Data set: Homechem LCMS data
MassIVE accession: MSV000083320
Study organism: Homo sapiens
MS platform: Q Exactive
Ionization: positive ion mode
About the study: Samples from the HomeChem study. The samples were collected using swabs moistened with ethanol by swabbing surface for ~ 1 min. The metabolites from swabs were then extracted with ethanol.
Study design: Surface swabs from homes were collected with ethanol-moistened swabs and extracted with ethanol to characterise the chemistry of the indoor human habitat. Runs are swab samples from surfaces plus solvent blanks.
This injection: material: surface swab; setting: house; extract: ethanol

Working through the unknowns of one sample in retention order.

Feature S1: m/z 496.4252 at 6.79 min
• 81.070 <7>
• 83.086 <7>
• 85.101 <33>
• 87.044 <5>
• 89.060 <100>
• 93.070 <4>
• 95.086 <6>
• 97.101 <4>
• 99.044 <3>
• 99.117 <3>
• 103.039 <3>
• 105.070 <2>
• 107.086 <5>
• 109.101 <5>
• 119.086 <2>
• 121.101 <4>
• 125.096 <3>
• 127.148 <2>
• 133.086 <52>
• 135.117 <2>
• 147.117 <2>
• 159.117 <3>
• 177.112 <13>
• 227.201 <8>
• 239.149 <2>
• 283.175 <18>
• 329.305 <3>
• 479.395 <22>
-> By mass alone: 133.086 C6H13O3+, 107.086 C8H11+, 95.086 C7H11+, 89.060 C4H9O2+, 85.101 C6H13+, 83.086 C6H11+, 81.070 C6H9+. Commonly read as 133.086 (polyethylene glycol unit), 89.060 (polyethylene glycol unit), though other structures fit.

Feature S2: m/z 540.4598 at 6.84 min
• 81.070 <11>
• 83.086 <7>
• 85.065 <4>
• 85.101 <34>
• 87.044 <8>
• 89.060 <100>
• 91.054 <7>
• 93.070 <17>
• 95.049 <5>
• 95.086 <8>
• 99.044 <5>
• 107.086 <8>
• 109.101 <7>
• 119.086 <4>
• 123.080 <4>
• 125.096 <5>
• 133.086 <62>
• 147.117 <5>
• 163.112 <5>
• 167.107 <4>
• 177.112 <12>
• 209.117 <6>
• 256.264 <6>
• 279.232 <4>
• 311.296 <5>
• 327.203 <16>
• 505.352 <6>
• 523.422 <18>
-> By mass alone: 147.117 C11H15+, 133.086 C6H13O3+, 109.101 C8H13+, 107.086 C8H11+, 95.086 C7H11+, 93.070 C7H9+, 91.054 C7H7+, 89.060 C4H9O2+, 87.044 C4H7O2+, 85.101 C6H13+, 83.086 C6H11+, 81.070 C6H9+. Commonly read as 133.086 (polyethylene glycol unit), 89.060 (polyethylene glycol unit), though other structures fit.

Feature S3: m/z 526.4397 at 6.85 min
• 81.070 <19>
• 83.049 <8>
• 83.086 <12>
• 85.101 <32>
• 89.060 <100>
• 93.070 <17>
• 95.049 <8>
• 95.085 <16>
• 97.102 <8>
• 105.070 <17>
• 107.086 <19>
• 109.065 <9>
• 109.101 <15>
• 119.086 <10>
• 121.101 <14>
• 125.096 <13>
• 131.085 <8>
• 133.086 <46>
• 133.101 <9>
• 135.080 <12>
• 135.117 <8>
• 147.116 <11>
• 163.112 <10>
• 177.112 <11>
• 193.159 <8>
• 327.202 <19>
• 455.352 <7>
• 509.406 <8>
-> By mass alone: 163.112 C11H15O+, 135.117 C10H15+, 133.101 C10H13+, 133.086 C6H13O3+, 131.085 C10H11+, 119.086 C9H11+, 109.101 C8H13+, 109.065 C7H9O+, 107.086 C8H11+, 105.070 C8H9+, 97.102 C7H13+, 95.085 C7H11+, 95.049 C6H7O+, 93.070 C7H9+, 89.060 C4H9O2+, 85.101 C6H13+, 83.086 C6H11+, 83.049 C5H7O+, 81.070 C6H9+. Commonly read as 133.086 (polyethylene glycol unit), 89.060 (polyethylene glycol unit), though other structures fit.

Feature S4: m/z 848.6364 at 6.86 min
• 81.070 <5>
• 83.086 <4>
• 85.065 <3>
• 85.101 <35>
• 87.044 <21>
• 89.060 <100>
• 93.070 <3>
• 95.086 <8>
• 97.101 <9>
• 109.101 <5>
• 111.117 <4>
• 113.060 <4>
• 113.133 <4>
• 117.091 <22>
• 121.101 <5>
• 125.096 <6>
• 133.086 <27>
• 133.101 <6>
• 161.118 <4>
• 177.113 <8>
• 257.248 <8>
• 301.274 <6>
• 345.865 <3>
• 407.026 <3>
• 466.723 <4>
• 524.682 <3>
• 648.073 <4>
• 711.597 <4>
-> Likely formula C42H86O15 ([M+NH4]+, ion C42H90NO15+).
Possible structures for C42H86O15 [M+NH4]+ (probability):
- CCCCCCCCCCOCC(C)OCC(C)OCC(C)OCC(C)OCCOCCOCCOCCOCCOCCOCCOCCOCCOCCO (in silico) 22%
- other 78%
Peak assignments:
- 81.070 C6H9+
- 83.086 C6H11+
- 85.101 C6H13+
- 87.044 C4H7O2+
- 89.060 C4H9O2+
- 95.086 C7H11+
- 97.101 C7H13+
- 109.101 C8H13+
- 113.060 C6H9O2+
- 117.091 C6H13O2+
- 133.086 C6H13O3+
- 133.101 C10H13+
- 161.118 C8H17O3+
- 177.113 C8H17O4+
- 257.248 C16H33O2+
- 301.274 C18H37O3+

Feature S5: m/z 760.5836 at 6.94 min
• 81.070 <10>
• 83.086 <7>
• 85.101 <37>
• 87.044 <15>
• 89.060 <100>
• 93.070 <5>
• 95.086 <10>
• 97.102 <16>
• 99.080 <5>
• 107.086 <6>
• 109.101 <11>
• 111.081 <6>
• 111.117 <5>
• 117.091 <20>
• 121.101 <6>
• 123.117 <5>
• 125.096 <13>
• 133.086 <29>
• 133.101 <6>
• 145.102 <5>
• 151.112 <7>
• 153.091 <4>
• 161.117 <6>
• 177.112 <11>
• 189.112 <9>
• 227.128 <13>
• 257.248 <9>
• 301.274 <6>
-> By mass alone: 161.117 C8H17O3+, 151.112 C10H15O+, 133.101 C10H13+, 133.086 C6H13O3+, 123.117 C9H15+, 117.091 C6H13O2+, 111.081 C7H11O+, 109.101 C8H13+, 107.086 C8H11+, 97.102 C7H13+, 95.086 C7H11+, 93.070 C7H9+, 89.060 C4H9O2+, 87.044 C4H7O2+, 85.101 C6H13+, 83.086 C6H11+, 81.070 C6H9+. Commonly read as 133.086 (polyethylene glycol unit), 89.060 (polyethylene glycol unit), though other structures fit.

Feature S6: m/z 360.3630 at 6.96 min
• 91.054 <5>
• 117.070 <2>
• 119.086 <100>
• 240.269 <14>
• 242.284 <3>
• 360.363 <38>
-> Tentatively (4-ethylphenyl)methyl-dimethyl-tetradecylazanium, CCCCCCCCCCCCCC[N+](C)(C)Cc1ccc(CC)cc1 or a related isomer (C25H46N, [M]+). Likely class: Benzene and substituted derivatives.
Possible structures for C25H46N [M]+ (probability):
- (4-ethylphenyl)methyl-dimethyl-tetradecylazanium, CCCCCCCCCCCCCC[N+](C)(C)Cc1ccc(CC)cc1 62%
- other 38%
Peak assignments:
- 91.054 C7H7+
- 119.086 C9H11+
- 240.269 C16H34N+
- 360.363 precursor

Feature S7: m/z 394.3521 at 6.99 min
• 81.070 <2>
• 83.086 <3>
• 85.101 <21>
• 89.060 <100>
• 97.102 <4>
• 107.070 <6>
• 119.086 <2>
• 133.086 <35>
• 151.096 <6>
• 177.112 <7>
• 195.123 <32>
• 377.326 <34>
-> Likely formula C21H44O5 ([M+NH4]+, ion C21H48NO5+). This scan alone may not settle the call.
Possible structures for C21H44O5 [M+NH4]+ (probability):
- 2-[2-[2-(2-tridecoxyethoxy)ethoxy]ethoxy]ethanol, CCCCCCCCCCCCCOCCOCCOCCOCCO 10%
- 2-[2-[2-(2-tridecan-7-yloxyethoxy)ethoxy]ethoxy]ethanol, CCCCCCC(CCCCCC)OCCOCCOCCOCCO 5%
- CCCCCCCCCCCC(C)OCCOCCOCCOCCO (in silico) 4%
- other 81%
Peak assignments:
- 85.101 C6H13+
- 97.102 C7H13+
- 107.070 C4H11O3+
- 151.096 C6H15O4+
- 195.123 C8H19O5+
- 377.326 C21H45O5+

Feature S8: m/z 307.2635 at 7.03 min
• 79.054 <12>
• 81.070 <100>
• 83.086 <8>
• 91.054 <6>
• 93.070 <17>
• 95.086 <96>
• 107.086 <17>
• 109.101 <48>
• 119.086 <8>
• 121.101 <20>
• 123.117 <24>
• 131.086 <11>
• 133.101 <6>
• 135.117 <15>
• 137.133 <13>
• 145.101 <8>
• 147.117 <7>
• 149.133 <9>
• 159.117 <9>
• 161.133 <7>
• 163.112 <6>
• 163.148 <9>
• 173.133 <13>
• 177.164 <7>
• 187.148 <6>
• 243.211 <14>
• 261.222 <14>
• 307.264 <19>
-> Likely formula C20H34O2 ([M+H]+, ion C20H35O2+).
Peak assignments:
- 79.054 C6H7+
- 81.070 C6H9+
- 83.086 C6H11+
- 91.054 C7H7+
- 93.070 C7H9+
- 95.086 C7H11+
- 107.086 C8H11+
- 109.101 C8H13+
- 119.086 C9H11+
- 123.117 C9H15+
- 131.086 C10H11+
- 133.101 C10H13+
- 135.117 C10H15+
- 137.133 C10H17+
- 145.101 C11H13+
- 147.117 C11H15+
- 149.133 C11H17+
- 159.117 C12H15+
- 161.133 C12H17+
- 163.112 C11H15O+
- 163.148 C12H19+
- 177.164 C13H21+
- 243.211 C18H27+
- 261.222 C18H29O+
- 307.264 precursor

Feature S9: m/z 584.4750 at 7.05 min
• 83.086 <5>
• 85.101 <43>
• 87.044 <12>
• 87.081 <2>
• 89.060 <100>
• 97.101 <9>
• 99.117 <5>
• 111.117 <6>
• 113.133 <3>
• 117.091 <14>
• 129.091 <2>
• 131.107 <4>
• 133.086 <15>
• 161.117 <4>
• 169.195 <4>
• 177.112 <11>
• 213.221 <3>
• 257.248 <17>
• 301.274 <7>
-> Tentatively CCCCCCCCOCCOCCOCCOCCOCCOCCOCCOCCOCCCCCC or a related isomer (C30H62O9, [M+NH4]+).
Peak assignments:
- 83.086 C6H11+
- 85.101 C6H13+
- 87.044 C4H7O2+
- 89.060 C4H9O2+
- 97.101 C7H13+
- 99.117 C7H15+
- 111.117 C8H15+
- 117.091 C6H13O2+
- 133.086 C6H13O3+
- 169.195 C12H25+
- 177.112 C8H17O4+
- 257.248 C16H33O2+
- 301.274 C18H37O3+

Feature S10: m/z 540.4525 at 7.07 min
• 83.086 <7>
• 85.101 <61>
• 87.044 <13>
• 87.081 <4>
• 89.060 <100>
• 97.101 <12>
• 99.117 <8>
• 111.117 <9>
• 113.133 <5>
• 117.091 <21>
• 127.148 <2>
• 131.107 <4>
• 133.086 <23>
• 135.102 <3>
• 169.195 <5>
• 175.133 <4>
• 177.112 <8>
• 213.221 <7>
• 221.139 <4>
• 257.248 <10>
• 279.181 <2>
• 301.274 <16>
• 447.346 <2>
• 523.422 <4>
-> By mass alone: 169.195 C12H25+, 133.086 C6H13O3+, 117.091 C6H13O2+, 113.133 C8H17+, 111.117 C8H15+, 99.117 C7H15+, 97.101 C7H13+, 89.060 C4H9O2+, 87.044 C4H7O2+, 85.101 C6H13+, 83.086 C6H11+. Commonly read as 133.086 (polyethylene glycol unit), 89.060 (polyethylene glycol unit), though other structures fit.

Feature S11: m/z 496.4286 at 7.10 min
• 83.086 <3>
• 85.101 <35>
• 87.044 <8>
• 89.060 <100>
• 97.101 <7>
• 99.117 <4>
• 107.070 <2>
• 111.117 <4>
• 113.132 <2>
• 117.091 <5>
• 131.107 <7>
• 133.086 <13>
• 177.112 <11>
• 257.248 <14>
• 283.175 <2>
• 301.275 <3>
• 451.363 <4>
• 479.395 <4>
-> By mass alone: 133.086 C6H13O3+, 131.107 C7H15O2+, 97.101 C7H13+, 89.060 C4H9O2+, 87.044 C4H7O2+, 85.101 C6H13+. Commonly read as 89.060 (polyethylene glycol unit), though other structures fit.

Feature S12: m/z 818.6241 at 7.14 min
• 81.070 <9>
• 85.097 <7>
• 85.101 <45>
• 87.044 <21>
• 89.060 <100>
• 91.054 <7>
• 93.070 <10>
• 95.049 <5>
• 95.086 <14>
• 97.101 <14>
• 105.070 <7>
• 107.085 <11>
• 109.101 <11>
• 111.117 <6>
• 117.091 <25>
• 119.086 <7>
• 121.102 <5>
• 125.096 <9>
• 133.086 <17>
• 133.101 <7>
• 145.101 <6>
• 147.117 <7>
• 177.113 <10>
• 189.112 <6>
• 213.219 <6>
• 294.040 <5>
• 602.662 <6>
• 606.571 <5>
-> Best ion formula, uncertain: C41H88NO14+. Another ion of the same compound would help confirm this.
Peak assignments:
- 81.070 C6H9+
- 85.101 C6H13+
- 87.044 C4H7O2+
- 89.060 C4H9O2+
- 91.054 C7H7+
- 93.070 C7H9+
- 95.049 C6H7O+
- 95.086 C7H11+
- 97.101 C7H13+
- 105.070 C8H9+
- 107.085 C8H11+
- 109.101 C8H13+
- 111.117 C8H15+
- 117.091 C6H13O2+
- 119.086 C9H11+
- 133.086 C6H13O3+
- 133.101 C10H13+
- 145.101 C11H13+
- 147.117 C11H15+
- 177.113 C8H17O4+
- 189.112 C9H17O4+

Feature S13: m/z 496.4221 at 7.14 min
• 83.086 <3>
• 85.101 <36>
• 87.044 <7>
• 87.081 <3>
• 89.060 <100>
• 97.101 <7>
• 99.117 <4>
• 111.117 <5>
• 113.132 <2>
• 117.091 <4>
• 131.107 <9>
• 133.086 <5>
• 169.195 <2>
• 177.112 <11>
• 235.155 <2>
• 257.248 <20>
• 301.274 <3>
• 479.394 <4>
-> Tentatively 3,6,9,12,15,18-Hexaoxadotriacontan-1-ol, CCCCCCCCCCCCCCOCCOCCOCCOCCOCCOCCO or a related isomer (C26H54O7, [M+NH4]+).
Possible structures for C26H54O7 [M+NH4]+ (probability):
- 3,6,9,12,15,18-Hexaoxadotriacontan-1-ol, CCCCCCCCCCCCCCOCCOCCOCCOCCOCCOCCO 29%
- CCCCCCCCCCCCOCCOCCOCCOCCOCC(C)OCC(C)O (in silico) 4%
- other 67%
Peak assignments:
- 85.101 C6H13+
- 87.044 C4H7O2+
- 97.101 C7H13+
- 99.117 C7H15+
- 111.117 C8H15+
- 117.091 C6H13O2+
- 131.107 C7H15O2+
- 257.248 C16H33O2+
- 479.394 C26H55O7+

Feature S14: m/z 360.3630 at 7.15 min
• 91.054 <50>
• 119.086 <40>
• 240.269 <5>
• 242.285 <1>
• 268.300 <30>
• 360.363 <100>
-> Tentatively (4-ethylphenyl)methyl-dimethyl-tetradecylazanium, CCCCCCCCCCCCCC[N+](C)(C)Cc1ccc(CC)cc1 or a related isomer (C25H46N, [M]+).
Possible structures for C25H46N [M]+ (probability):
- (4-ethylphenyl)methyl-dimethyl-tetradecylazanium, CCCCCCCCCCCCCC[N+](C)(C)Cc1ccc(CC)cc1 49%
- Cetalkonium, CCCCCCCCCCCCCCCC[N+](C)(C)Cc1ccccc1 13%
- other 38%
Peak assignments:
- 91.054 C7H7+
- 119.086 C9H11+
- 240.269 C16H34N+
- 268.300 C18H38N+
- 360.363 precursor

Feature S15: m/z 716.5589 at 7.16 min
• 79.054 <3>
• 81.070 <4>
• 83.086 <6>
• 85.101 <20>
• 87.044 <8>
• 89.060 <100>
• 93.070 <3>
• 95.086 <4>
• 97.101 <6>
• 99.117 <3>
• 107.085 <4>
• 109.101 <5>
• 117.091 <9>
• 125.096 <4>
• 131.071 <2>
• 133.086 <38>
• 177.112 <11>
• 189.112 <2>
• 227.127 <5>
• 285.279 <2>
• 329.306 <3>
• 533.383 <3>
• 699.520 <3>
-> By mass alone: 133.086 C6H13O3+, 117.091 C6H13O2+, 97.101 C7H13+, 89.060 C4H9O2+, 87.044 C4H7O2+, 85.101 C6H13+, 83.086 C6H11+. Commonly read as 133.086 (polyethylene glycol unit), 89.060 (polyethylene glycol unit), though other structures fit.

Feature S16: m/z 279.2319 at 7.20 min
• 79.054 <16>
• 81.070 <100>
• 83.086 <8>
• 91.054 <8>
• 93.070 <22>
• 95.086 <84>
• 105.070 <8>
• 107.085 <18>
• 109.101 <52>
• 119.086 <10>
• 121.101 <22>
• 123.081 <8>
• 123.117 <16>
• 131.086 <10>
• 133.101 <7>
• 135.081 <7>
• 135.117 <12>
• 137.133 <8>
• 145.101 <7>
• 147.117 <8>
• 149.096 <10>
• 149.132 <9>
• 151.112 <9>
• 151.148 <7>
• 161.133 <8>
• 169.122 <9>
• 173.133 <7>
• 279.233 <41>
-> Likely the lipid FA 18:3 (C18H30O2, [M+H]+).
Peak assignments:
- 79.054 C6H7+
- 81.070 C6H9+
- 83.086 C6H11+
- 91.054 C7H7+
- 93.070 C7H9+
- 95.086 C7H11+
- 105.070 C8H9+
- 107.085 C8H11+
- 109.101 C8H13+
- 119.086 C9H11+
- 123.117 C9H15+
- 131.086 C10H11+
- 133.101 C10H13+
- 135.117 C10H15+
- 137.133 C10H17+
- 145.101 C11H13+
- 147.117 C11H15+
- 149.096 C10H13O+
- 149.132 C11H17+
- 151.112 C10H15O+
- 151.148 C11H19+
- 161.133 C12H17+
- 169.122 C10H17O2+
- 279.233 precursor

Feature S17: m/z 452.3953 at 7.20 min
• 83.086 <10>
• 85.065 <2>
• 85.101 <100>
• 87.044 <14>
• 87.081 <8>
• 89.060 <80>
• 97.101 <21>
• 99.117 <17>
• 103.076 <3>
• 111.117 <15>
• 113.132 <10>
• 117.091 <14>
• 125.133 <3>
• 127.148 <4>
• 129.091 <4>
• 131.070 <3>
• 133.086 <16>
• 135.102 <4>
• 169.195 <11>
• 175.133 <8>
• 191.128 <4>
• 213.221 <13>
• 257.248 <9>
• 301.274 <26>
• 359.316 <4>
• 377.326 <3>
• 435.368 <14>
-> Tentatively CCCCCCCCCCCCCCOCCOCCOCCOCCOCCO or a related isomer (C24H50O6, [M+NH4]+).
Peak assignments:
- 83.086 C6H11+
- 85.101 C6H13+
- 87.044 C4H7O2+
- 87.081 C5H11O+
- 97.101 C7H13+
- 99.117 C7H15+
- 111.117 C8H15+
- 113.132 C8H17+
- 117.091 C6H13O2+
- 127.148 C9H19+
- 169.195 C12H25+
- 175.133 C9H19O3+
- 191.128 C9H19O4+
- 213.221 C14H29O+
- 359.316 C21H43O4+
- 435.368 C24H51O6+

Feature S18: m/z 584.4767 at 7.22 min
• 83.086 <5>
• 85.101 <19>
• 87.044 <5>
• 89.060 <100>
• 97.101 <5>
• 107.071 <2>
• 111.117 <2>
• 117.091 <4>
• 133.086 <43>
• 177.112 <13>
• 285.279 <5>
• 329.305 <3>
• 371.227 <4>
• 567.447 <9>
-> Tentatively CCCCCCCCCCCCCCOCCOCCOCCOCCOCCOCCOCCOCCO or a related isomer (C30H62O9, [M+NH4]+).
Possible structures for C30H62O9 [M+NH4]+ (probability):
- CCCCCCCCCCCCCCOCCOCCOCCOCCOCCOCCOCCOCCO 65%
- other 35%
Peak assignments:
- 83.086 C6H11+
- 85.101 C6H13+
- 87.044 C4H7O2+
- 89.060 C4H9O2+
- 97.101 C7H13+
- 117.091 C6H13O2+
- 133.086 C6H13O3+
- 177.112 C8H17O4+
- 285.279 C18H37O2+
- 567.447 C30H63O9+

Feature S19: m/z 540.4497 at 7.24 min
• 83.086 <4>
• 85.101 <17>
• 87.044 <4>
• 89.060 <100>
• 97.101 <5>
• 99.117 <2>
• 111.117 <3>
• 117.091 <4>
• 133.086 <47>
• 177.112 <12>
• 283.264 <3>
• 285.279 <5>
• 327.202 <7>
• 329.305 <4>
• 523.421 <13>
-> Tentatively CCCCCCCCCCCCCCOCCOCCOCCOCCOCCOCCOCCO or a related isomer (C28H58O8, [M+NH4]+).
Possible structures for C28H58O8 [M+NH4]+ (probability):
- CCCCCCCCCCCCCCOCCOCCOCCOCCOCCOCCOCCO 52%
- other 48%
Peak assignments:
- 83.086 C6H11+
- 85.101 C6H13+
- 87.044 C4H7O2+
- 97.101 C7H13+
- 285.279 C18H37O2+
- 327.202 C14H31O8+
- 523.421 C28H59O8+
